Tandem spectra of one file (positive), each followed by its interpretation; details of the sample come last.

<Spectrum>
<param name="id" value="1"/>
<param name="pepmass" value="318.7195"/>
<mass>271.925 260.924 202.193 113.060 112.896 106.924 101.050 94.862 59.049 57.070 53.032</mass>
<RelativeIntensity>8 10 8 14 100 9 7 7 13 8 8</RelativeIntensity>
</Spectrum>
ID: Likely inorganic or metal-containing ion. The spectrum may be mixed. Elutes at 48 s. Energy setting: 35.

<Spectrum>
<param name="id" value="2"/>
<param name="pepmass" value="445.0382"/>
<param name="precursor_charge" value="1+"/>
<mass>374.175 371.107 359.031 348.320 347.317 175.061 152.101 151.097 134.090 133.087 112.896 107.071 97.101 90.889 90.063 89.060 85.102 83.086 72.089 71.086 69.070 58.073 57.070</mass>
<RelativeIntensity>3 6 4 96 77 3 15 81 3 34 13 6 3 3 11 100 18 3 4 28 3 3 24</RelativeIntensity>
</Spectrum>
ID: Not annotated. The spectrum may be mixed. Elutes at 53 s. Energy setting: 35.

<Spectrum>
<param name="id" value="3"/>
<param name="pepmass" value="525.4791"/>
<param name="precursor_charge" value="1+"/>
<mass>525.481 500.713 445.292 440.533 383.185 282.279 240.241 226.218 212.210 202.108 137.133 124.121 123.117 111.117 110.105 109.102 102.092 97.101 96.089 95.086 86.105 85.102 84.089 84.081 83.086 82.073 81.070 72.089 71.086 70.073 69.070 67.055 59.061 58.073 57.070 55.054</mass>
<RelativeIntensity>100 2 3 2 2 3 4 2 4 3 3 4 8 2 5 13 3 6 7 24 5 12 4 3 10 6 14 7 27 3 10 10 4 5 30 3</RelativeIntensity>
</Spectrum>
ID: Candidate ion formulas, none certain: C35H61N2O+ (score 0.41, explains 67%). Elutes at 61 s. Energy setting: 35.

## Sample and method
Sample origin: Vibrio cholerae
Acquired on: Thermo Fusion Orbitrap
Sample: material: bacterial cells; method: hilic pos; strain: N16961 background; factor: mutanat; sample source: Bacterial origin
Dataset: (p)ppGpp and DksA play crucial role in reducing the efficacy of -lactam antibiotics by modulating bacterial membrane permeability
